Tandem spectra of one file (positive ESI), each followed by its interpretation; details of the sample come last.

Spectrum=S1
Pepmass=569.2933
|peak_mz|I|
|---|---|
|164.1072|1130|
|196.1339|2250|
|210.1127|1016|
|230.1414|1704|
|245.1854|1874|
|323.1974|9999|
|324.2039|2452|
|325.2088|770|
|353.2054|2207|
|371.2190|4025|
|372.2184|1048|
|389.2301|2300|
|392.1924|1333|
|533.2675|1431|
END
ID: Precursor loses C6H12O6 to 389.2301. Fragments with one fitting formula: 164.1072 C10H14NO+. Retention 1.9 min.

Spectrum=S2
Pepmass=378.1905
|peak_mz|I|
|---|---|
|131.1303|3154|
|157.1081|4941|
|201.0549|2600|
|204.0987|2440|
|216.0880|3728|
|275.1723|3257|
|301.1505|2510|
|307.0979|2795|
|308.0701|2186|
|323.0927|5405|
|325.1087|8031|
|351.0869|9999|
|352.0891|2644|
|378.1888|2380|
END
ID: No annotation. Retention 3.5 min.

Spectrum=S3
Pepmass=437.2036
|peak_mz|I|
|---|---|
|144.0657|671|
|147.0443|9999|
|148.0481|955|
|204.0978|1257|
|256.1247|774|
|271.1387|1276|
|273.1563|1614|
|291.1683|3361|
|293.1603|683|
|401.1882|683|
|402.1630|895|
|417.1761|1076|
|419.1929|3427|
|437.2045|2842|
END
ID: Best ion formula, uncertain: C20H29N4O7+. Retention 1.5 min.
Assigned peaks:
  437.2045 C20H29N4O7+ precursor
  419.1929 C20H27N4O6+
  293.1603 C13H25O7+
  273.1563 C11H21N4O4+
  204.0978 C7H14N3O4+
  147.0443 C9H7O2+
  144.0657 C6H10NO3+

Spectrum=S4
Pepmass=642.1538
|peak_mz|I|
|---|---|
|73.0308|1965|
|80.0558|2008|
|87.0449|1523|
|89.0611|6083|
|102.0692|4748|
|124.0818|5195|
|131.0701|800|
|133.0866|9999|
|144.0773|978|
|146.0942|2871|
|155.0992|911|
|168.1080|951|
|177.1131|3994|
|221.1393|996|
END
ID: Fragments with one fitting formula: 144.0773 C5H10N3O2+, 133.0866 C6H13O3+, 131.0701 C6H11O3+. Retention 5.9 min.

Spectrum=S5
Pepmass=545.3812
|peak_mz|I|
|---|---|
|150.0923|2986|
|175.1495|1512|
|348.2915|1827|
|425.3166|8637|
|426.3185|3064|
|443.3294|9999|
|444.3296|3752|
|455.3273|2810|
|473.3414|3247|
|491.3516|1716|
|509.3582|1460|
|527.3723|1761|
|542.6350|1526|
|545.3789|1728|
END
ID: Precursor loses H2O to 527.3723. Retention 4.8 min.

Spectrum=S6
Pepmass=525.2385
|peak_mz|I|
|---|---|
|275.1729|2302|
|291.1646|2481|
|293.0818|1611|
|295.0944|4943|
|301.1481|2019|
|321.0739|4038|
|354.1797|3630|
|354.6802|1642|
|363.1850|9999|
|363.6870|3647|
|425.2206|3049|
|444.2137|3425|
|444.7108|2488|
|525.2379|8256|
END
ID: Precursor loses C6H10O5 to 363.1850. Retention 3.2 min.

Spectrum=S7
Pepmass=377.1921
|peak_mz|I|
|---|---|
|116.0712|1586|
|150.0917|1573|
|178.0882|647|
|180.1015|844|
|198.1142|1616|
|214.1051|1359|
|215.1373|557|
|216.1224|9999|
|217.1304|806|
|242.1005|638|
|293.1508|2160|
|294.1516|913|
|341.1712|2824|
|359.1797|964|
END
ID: Ion C16H29N2O8+, likely [M+H]+ of C16H28N2O8; structure open. Retention 0.7 min.

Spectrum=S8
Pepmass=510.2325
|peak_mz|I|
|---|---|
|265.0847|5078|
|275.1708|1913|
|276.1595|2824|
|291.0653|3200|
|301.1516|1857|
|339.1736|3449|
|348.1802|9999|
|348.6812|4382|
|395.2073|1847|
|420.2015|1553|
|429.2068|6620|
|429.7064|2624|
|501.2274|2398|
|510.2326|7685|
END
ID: Precursor loses C6H10O5 to 348.1802. Retention 3.1 min.

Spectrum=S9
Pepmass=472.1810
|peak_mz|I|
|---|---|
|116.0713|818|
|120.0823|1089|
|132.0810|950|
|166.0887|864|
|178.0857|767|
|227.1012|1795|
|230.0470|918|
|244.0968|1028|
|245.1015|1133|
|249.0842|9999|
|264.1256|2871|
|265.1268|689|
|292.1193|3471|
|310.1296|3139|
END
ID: Best ion formula, uncertain: C21H30NO11+. Retention 0.6 min.
Ranked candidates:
  O=C(O)C(Cc1ccccc1)NCC1(O)OCC(O)C(OC2OC(CO)C(O)C(O)C2O)C1O as [M+H-H2O]+ 0.26
  O=C(O)C(Cc1ccccc1)NCC12OCC3OC(CO)(OCC(O1)C(O)C2O)C(O)C3O as [M+H]+ (in silico) 0.04
  something else 0.70
Assigned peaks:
  310.1296 C15H20NO6+
  292.1193 C15H18NO5+
  244.0968 C14H14NO3+
  178.0857 C10H12NO2+
  132.0810 C9H10N+
  116.0713 C5H10NO2+

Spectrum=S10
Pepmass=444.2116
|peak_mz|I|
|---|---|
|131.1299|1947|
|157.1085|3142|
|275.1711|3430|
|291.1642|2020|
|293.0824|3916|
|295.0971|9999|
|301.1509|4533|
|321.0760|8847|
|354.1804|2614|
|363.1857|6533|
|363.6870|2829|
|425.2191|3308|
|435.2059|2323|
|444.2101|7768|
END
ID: Fragments with one fitting formula: 157.1085 C6H13N4O+, 131.1299 C5H15N4+. Retention 3.1 min.

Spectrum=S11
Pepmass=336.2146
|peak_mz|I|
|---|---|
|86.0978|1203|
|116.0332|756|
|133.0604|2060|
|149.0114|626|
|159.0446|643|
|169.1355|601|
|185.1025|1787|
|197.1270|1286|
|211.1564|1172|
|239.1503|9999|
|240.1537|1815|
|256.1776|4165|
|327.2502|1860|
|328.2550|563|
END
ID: Unknown. Retention 3.1 min.

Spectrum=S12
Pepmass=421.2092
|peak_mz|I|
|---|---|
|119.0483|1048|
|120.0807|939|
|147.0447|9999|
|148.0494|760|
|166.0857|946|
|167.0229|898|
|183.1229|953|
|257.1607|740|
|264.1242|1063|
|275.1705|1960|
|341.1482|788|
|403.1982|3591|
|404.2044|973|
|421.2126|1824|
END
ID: Ion C20H29N4O6+, likely [M+H]+ of C20H28N4O6; structure open. This scan alone may not settle the call. Retention 2.8 min.
Ranked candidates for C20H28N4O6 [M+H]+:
  CC(O)C(NC(=O)C(Cc1ccccc1)NC(=O)C1CCCN1C(=O)CN)C(=O)O (in silico) 0.13
  something else 0.87
Assigned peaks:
  421.2126 C20H29N4O6+ precursor
  403.1982 C20H27N4O5+
  264.1242 C14H18NO4+
  257.1607 C11H21N4O3+
  166.0857 C9H12NO2+
  147.0447 C9H7O2+
  120.0807 C8H10N+
  119.0483 C6H5N3+•

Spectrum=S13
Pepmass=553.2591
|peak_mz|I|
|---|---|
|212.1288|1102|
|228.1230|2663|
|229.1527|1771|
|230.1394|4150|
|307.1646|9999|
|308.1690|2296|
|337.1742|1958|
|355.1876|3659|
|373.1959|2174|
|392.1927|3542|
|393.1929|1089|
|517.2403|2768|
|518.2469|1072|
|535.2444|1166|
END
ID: Best ion formula, uncertain: C23H41N2O13+. Retention 1.6 min.
Assigned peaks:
  518.2469 C23H38N2O11+•
  517.2403 C23H37N2O11+
  393.1929 C21H29O7+
  392.1927 C17H30NO9+
  355.1876 C17H27N2O6+
  230.1394 C11H20NO4+
  228.1230 C11H18NO4+
  212.1288 C11H18NO3+

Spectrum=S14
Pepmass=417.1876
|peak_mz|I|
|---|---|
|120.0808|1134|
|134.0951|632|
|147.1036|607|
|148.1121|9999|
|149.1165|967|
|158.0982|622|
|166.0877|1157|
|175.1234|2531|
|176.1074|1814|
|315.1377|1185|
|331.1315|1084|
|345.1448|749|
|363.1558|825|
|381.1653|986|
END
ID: Fragments with one fitting formula: 148.1121 C10H14N+, 120.0808 C8H10N+. Retention 0.8 min.

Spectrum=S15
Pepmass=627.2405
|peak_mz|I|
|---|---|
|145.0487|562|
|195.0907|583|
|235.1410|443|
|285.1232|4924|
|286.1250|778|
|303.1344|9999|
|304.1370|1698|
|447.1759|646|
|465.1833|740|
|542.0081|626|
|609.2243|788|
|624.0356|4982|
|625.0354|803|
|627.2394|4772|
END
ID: Best ion formula, uncertain: C28H39N2O14+. Retention 2.1 min.
Assigned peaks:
  627.2394 C28H39N2O14+ precursor
  447.1759 C22H27N2O8+
  303.1344 C16H19N2O4+
  285.1232 C16H17N2O3+

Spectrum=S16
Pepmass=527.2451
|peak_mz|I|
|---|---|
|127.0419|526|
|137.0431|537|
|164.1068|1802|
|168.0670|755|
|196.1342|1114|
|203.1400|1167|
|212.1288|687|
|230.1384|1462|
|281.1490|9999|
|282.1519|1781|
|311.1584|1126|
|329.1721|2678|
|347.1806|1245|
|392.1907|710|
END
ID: Best ion formula, uncertain: C21H39N2O13+. This scan alone may not settle the call. Retention 0.5 min.

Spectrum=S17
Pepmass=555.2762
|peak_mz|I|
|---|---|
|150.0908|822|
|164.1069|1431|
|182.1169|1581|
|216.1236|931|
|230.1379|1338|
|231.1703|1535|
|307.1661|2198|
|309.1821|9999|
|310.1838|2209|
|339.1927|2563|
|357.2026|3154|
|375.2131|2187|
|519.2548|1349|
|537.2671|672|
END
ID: Precursor loses 2 H2O to 519.2548, C6H12O6 to 375.2131, C12H20O10 to 231.1703. Fragments with one fitting formula: 164.1069 C10H14NO+. Retention 0.9 min.

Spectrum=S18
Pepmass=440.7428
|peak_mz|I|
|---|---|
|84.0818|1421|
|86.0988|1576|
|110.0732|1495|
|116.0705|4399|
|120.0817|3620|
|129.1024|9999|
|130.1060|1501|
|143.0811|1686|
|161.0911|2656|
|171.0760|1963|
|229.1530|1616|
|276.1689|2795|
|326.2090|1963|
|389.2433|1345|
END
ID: Fragments with one fitting formula: 129.1024 C6H13N2O+, 116.0705 C5H10NO2+. Retention 3.8 min.

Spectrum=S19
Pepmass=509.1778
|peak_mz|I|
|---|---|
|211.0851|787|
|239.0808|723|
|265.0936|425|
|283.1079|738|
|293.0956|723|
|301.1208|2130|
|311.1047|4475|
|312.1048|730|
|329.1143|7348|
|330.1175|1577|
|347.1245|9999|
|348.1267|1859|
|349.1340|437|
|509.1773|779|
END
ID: Precursor loses C6H10O5 to 347.1245, C6H12O6 to 329.1143. Retention 2.6 min.

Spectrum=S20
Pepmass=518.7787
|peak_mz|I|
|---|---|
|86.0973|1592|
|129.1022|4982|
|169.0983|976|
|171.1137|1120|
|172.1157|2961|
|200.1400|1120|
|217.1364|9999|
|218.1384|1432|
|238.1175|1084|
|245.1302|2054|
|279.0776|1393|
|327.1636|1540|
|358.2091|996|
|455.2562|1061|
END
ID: Fragments with one fitting formula: 171.1137 C8H15N2O2+, 129.1022 C6H13N2O+. Retention 3.6 min.

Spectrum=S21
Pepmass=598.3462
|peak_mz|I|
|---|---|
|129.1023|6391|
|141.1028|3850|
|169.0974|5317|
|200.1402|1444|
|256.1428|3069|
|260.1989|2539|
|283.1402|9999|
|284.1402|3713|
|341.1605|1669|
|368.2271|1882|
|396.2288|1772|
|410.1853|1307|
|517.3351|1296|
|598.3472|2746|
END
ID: Fragments with one fitting formula: 169.0974 C8H13N2O2+, 141.1028 C7H13N2O+, 129.1023 C6H13N2O+. Retention 4.5 min.

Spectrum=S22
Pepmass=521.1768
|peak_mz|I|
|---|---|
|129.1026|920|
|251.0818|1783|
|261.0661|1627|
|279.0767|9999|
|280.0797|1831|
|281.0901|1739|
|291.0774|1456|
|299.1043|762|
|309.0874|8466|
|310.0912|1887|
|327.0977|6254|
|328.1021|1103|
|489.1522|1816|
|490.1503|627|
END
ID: Precursor loses CH4O to 489.1522. Fragments with one fitting formula: 129.1026 C6H13N2O+. Retention 3.9 min.

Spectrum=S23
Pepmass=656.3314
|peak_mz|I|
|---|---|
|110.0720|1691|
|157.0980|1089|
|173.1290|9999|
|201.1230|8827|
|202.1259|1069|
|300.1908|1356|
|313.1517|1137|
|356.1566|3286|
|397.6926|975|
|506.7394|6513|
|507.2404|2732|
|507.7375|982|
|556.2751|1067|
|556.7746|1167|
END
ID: Fragments with one fitting formula: 173.1290 C8H17N2O2+, 157.0980 C7H13N2O2+, 110.0720 C5H8N3+. Retention 3.4 min.

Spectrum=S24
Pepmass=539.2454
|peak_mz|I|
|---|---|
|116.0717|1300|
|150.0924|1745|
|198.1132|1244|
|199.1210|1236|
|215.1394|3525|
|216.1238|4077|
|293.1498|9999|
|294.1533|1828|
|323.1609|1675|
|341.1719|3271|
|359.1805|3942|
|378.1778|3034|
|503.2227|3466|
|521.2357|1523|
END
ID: Ion C22H39N2O13+, likely [M+H]+ of C22H38N2O13; structure open. Retention 0.7 min.
Assigned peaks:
  521.2357 C22H37N2O12+
  378.1778 C16H28NO9+
  341.1719 C16H25N2O6+
  293.1498 C15H21N2O4+
  216.1238 C10H18NO4+
  215.1394 C10H19N2O3+
  198.1132 C10H16NO3+
  150.0924 C9H12NO+
  116.0717 C5H10NO2+

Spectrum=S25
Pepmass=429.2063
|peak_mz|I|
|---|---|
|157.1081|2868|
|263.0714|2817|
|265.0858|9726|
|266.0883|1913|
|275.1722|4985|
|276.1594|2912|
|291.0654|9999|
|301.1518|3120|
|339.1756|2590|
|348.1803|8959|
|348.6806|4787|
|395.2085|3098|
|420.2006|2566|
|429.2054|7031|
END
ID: Not annotated. Retention 3.1 min.

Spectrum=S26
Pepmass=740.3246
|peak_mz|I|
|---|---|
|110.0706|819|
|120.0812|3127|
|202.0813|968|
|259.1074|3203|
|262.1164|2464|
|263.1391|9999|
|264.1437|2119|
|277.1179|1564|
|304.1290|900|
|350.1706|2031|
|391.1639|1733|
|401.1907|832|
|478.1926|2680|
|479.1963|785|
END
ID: Fragments with one fitting formula: 120.0812 C8H10N+. Retention 4.3 min.

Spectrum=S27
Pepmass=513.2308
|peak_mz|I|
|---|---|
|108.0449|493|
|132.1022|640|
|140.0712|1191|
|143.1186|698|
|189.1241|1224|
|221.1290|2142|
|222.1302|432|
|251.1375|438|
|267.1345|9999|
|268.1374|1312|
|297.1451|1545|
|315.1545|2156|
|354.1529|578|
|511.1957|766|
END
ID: Ion C20H37N2O13+, likely [M+H]+ of C20H36N2O13; structure open. Retention 0.7 min.
Assigned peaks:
  267.1345 C13H19N2O4+
  221.1290 C12H17N2O2+
  189.1241 C8H17N2O3+
  143.1186 C7H15N2O+
  140.0712 C7H10NO2+
  132.1022 C6H14NO2+
  108.0449 C6H6NO+

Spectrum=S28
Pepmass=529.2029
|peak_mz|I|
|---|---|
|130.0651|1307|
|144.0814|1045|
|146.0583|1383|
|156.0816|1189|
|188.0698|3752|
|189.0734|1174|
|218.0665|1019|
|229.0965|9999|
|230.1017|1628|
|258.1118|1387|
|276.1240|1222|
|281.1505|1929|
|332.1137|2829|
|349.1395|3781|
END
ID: Ion C23H33N2O12+, likely [M+H]+ of C23H32N2O12; structure open. Retention 0.8 min.

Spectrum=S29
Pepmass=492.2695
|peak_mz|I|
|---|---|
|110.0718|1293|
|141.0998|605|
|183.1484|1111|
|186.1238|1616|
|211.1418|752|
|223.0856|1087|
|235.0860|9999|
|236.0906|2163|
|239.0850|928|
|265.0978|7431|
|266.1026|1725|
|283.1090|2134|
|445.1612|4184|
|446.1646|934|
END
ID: Fragments with one fitting formula: 110.0718 C5H8N3+. Retention 3.8 min.

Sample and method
Source given for the study: food metagenome
Instrument: maXis
Material: beverage
Method: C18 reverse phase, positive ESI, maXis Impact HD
Extract: ethanol-water
Project: GFOP - Food - Plate1-26;28
Tags: Food, Global FoodOmics, GFOP, Beverage
